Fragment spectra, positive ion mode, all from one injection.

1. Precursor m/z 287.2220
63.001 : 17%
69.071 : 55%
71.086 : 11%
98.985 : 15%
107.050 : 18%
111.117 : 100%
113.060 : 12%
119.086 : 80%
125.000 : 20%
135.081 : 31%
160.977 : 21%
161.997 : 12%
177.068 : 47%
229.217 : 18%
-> Likely formula C16H30O4 ([M+H]+, ion C16H31O4+). Confidence 0.78. tR 4.0 min.
Annotated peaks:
229.217: C14H29O2+ loss of C2H2O2
135.081: C9H11O+
119.086: C9H11+
113.060: C6H9O2+
111.117: C8H15+
107.050: C7H7O+
71.086: C5H11+
69.071: C5H9+

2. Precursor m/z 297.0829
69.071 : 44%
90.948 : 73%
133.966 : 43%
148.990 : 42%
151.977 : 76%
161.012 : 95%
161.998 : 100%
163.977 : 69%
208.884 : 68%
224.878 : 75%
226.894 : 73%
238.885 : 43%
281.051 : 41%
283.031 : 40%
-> By mass alone: 69.071 C5H9+. tR 4.0 min.

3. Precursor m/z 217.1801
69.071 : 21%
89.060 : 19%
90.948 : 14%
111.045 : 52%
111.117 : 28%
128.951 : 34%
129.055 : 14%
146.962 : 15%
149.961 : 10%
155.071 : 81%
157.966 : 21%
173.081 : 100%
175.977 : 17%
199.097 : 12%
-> Likely formula C12H24O3 ([M+H]+, ion C12H25O3+). Some main peaks are unassigned, so the spectrum may be mixed. tR 4.0 min.

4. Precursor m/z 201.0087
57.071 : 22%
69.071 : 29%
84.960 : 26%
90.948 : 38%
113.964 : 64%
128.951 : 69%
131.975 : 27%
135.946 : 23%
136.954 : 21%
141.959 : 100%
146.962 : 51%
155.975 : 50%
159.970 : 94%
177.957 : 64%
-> Likely inorganic or metal-containing ion. Confidence 0.80. tR 4.0 min.

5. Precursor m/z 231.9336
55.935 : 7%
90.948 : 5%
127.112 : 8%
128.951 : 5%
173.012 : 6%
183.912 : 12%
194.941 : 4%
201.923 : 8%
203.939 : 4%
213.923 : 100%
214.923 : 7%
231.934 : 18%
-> Likely inorganic or metal-containing ion. Confidence 0.80. tR 4.0 min.

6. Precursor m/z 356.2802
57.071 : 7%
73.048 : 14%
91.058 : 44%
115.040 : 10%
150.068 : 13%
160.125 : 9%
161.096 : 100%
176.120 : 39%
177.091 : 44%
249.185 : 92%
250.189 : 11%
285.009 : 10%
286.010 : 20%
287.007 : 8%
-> Likely formula C20H34O4 ([M+NH4]+, ion C20H38NO4+). Confidence 0.74. tR 4.0 min.
Annotated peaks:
177.091: C11H13O2+
176.120: C12H16O+•
161.096: C11H13O+
150.068: C9H10O2+•
115.040: C5H7O3+
57.071: C4H9+
Chance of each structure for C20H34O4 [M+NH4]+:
33% 1,4-bis(2-tert-butylperoxypropan-2-yl)benzene, CC(C)(C)OOC(C)(C)c1ccc(C(C)(C)OOC(C)(C)C)cc1
67% none of these

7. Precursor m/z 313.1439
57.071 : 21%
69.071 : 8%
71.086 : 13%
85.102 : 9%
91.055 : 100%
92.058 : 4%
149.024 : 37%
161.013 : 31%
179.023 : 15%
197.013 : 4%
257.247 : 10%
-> Tentatively Benzyl butyl phthalate, CCCCOC(=O)c1ccccc1C(=O)OCc1ccccc1 or a related isomer (C19H20O4, [M+H]+). Likely class: Benzene and substituted derivatives. Confidence 0.56. tR 4.0 min.
Annotated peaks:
149.024: C8H5O3+
91.055: C7H7+
85.102: C6H13+
71.086: C5H11+
69.071: C5H9+
57.071: C4H9+
Chance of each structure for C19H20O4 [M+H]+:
56% Benzyl butyl phthalate, CCCCOC(=O)c1ccccc1C(=O)OCc1ccccc1
6% Neopentyl glycol dibenzoate, CC(C)(COC(=O)c1ccccc1)COC(=O)c1ccccc1
38% none of these

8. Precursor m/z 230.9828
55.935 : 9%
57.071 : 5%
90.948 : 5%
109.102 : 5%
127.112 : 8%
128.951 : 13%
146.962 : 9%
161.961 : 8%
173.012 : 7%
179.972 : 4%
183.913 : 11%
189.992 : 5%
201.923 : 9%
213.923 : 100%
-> Likely inorganic or metal-containing ion. Confidence 0.80. tR 4.0 min.

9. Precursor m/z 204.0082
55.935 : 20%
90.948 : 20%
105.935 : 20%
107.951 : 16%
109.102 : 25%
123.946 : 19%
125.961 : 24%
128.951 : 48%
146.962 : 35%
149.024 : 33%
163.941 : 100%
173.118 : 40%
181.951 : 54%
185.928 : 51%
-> Reads as iron adduct ion (FeC6H12O4+). Confidence 0.91. tR 4.0 min.

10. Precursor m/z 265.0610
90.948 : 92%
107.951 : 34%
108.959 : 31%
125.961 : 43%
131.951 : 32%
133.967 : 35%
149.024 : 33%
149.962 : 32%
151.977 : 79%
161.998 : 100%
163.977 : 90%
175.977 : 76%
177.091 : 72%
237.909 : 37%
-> Reads as iron adduct ion (FeC8H19NO5+). Confidence 0.87. tR 4.0 min.

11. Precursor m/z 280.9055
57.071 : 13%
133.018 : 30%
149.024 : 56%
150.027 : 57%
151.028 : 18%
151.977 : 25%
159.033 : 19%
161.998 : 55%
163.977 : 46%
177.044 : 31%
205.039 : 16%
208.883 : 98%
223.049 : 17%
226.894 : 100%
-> By mass alone: 57.071 C4H9+. tR 4.0 min.

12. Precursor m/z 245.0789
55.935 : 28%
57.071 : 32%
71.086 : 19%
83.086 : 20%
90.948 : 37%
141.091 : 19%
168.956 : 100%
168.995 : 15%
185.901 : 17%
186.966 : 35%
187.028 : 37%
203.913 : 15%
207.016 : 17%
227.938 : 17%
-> Ion formula C12H14NaO4+; adduct and structure open. This ion alone may not settle the call. Some main peaks are unassigned, so the spectrum may be mixed. tR 4.0 min.

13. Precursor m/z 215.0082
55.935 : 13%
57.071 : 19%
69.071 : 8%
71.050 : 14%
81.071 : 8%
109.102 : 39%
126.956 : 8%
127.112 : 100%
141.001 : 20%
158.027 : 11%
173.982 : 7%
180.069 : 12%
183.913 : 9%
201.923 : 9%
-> Unknown. tR 4.0 min.

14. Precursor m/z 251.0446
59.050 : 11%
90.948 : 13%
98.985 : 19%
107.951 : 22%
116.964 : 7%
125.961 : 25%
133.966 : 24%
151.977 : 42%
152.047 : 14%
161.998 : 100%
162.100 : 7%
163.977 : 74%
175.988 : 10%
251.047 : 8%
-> Likely inorganic or metal-containing ion. Confidence 0.80. tR 4.0 min.

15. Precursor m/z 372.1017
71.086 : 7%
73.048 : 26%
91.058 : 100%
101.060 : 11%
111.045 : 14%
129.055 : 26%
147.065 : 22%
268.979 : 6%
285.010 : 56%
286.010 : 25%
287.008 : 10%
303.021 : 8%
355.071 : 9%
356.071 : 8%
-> Likely metal adduct ion. Confidence 0.96. tR 4.0 min.

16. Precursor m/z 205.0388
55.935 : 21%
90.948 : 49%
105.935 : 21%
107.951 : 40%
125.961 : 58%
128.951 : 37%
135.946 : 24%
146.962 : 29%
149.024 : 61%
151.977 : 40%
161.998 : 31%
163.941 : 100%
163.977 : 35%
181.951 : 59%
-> Likely inorganic or metal-containing ion. Confidence 0.80. tR 4.0 min.

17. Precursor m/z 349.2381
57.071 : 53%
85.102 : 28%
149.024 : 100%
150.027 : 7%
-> Tentatively 2-O-(8-methylnonyl) 1-O-propyl benzene-1,2-dicarboxylate, CCCOC(=O)c1ccccc1C(=O)OCCCCCCCC(C)C or a related isomer (C21H32O4, [M+H]+). Likely class: Benzene and substituted derivatives. Confidence 0.51. tR 4.0 min.
Annotated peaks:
149.024: C8H5O3+
85.102: C6H13+
57.071: C4H9+

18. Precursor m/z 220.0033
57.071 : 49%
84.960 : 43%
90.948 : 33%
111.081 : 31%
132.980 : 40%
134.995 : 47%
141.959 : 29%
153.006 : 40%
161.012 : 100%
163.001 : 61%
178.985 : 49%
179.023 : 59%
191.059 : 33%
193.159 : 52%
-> No confident match or formula. tR 4.0 min.

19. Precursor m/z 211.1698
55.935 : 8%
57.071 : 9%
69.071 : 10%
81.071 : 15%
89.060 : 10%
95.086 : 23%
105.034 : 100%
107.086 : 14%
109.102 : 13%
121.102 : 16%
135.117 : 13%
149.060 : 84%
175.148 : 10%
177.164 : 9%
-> Ion formula C13H23O2+; adduct and structure open. tR 4.1 min.

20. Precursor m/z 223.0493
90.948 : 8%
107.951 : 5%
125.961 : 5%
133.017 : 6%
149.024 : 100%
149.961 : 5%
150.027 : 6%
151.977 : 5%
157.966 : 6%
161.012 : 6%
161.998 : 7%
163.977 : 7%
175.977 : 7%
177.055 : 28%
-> Reads as calcium adduct ion (CaC7H14NO3Na+). Confidence 0.59. tR 4.1 min.

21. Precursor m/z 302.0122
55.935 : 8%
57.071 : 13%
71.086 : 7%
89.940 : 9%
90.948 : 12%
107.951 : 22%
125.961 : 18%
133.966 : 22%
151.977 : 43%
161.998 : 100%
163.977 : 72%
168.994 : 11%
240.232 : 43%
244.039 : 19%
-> Reads as iron adduct ion (FeC13H12NO4+). Confidence 0.62. tR 4.1 min.

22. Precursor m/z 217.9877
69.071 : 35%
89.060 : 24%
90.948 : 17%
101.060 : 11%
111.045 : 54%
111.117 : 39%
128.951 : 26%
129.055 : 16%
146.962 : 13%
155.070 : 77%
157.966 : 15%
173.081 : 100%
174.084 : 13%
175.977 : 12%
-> Precursor loses C2H4O2 to 157.966. tR 4.1 min.

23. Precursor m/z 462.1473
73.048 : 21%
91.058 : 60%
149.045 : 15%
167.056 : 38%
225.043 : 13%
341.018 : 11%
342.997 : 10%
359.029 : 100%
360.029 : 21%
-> Likely siloxane background ion. Confidence 0.95. tR 4.1 min.

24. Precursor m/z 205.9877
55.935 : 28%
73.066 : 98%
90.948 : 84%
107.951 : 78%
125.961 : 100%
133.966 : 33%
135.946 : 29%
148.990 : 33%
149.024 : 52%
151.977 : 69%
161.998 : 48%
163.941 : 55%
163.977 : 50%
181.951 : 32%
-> Likely inorganic or metal-containing ion. Confidence 0.80. tR 4.1 min.

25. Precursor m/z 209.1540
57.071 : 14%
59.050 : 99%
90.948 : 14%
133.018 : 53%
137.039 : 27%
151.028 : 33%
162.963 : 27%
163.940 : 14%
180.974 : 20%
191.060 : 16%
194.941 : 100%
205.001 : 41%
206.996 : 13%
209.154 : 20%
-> Likely formula C13H20O2 ([M+H]+, ion C13H21O2+). Some main peaks are unassigned, so the spectrum may be mixed. tR 4.1 min.

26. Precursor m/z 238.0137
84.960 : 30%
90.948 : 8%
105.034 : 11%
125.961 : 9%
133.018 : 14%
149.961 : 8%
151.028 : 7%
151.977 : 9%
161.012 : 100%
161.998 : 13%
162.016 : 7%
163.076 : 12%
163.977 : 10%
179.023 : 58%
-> Reads as calcium adduct ion (CaC8H7N4ONa+). Confidence 0.55. tR 4.1 min.

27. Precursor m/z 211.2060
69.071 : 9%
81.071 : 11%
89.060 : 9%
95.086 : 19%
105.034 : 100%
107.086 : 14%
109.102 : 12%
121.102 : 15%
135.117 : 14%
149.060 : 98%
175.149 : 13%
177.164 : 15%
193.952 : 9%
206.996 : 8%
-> Tentative composition C14H27O+. tR 4.1 min.

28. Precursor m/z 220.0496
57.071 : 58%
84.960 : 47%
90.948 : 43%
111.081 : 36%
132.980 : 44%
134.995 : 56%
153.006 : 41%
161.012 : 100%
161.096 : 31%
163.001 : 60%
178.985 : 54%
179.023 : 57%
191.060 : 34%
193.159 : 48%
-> Reads as calcium adduct ion (CaC7H13N2O2Na+). Confidence 0.53. tR 4.1 min.

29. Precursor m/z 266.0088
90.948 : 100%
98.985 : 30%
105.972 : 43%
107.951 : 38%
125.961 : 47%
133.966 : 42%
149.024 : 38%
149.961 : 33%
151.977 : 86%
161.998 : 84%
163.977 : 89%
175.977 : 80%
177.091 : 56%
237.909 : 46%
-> Likely inorganic or metal-containing ion. Confidence 0.80. tR 4.1 min.

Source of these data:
Source given for the study: environmental samples
Study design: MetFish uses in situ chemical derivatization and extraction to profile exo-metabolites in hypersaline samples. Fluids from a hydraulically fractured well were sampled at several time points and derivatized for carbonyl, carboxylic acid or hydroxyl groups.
Run details: method: amino acid targeted analysis; material: fracking fluid
Project: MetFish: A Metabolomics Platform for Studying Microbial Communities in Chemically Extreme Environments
